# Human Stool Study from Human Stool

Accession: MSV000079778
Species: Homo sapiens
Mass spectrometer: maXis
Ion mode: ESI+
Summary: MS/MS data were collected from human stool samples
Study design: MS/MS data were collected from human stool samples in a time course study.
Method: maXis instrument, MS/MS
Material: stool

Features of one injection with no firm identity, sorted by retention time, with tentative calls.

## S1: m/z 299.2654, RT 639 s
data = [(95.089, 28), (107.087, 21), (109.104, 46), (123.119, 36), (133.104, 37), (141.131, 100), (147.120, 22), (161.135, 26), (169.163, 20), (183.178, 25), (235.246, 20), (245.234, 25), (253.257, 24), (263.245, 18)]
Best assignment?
Mass differences fit 2 H2O to 263.245, 3 H2O to 245.234.

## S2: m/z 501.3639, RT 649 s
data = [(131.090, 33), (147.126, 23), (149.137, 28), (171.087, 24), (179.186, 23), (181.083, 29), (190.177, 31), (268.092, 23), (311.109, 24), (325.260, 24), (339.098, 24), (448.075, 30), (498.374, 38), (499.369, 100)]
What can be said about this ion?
Small ions: 147.126 C5H15N4O+.

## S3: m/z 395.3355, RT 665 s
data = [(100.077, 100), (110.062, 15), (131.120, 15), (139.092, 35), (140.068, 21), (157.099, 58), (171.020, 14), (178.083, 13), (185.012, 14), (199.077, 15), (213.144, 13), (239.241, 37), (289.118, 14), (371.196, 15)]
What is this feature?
Small ions: 131.120 C6H15N2O+, 100.077 C5H10NO+.

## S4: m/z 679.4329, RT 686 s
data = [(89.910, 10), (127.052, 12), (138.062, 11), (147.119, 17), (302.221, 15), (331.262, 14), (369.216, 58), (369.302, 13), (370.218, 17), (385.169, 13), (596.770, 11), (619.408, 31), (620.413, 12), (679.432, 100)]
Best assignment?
Mass differences fit C2H4O2 to 619.408.

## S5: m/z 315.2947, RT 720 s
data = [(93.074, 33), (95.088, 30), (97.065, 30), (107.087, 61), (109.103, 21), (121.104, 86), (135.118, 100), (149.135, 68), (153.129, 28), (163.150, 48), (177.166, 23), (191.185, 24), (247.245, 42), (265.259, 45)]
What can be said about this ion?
Small ions: 109.103 C8H13+, 107.087 C8H11+.

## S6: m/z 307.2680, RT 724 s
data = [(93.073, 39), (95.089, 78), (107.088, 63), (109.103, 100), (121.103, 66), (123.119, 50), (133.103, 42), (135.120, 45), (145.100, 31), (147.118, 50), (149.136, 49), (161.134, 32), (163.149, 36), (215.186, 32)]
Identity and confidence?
Small ions: 121.103 C9H13+, 109.103 C8H13+.

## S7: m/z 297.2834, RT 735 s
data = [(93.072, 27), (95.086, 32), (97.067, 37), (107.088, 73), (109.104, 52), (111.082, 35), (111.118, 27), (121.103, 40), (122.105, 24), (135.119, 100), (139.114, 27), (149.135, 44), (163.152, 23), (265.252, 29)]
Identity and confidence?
Small ions: 97.067 C6H9O+.

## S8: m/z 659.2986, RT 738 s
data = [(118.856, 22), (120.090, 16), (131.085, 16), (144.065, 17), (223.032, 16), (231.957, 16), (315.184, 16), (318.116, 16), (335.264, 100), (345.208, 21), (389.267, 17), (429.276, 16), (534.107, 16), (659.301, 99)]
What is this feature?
Unknown.

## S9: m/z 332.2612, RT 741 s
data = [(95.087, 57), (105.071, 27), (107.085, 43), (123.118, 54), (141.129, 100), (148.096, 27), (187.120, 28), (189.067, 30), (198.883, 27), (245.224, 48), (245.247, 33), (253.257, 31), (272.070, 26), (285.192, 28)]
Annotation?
Best ion formula, uncertain: C21H34NO2+. A better scan would help confirm this.

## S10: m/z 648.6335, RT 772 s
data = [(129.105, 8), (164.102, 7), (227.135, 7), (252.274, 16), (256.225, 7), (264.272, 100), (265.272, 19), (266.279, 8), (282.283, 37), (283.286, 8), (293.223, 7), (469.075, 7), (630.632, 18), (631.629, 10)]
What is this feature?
Best ion formula, uncertain: C42H82NO3+. Some main peaks are unassigned, so the spectrum may be mixed.

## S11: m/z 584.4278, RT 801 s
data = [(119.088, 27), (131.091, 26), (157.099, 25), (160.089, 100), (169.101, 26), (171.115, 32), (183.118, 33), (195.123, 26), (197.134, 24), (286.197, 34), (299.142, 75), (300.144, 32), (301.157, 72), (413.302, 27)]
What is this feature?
Unassigned.

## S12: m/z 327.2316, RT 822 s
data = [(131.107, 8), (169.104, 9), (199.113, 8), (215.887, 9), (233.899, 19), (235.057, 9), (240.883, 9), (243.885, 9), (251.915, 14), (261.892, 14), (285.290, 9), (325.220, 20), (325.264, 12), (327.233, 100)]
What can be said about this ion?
Best ion formula, uncertain: C22H31O2+.
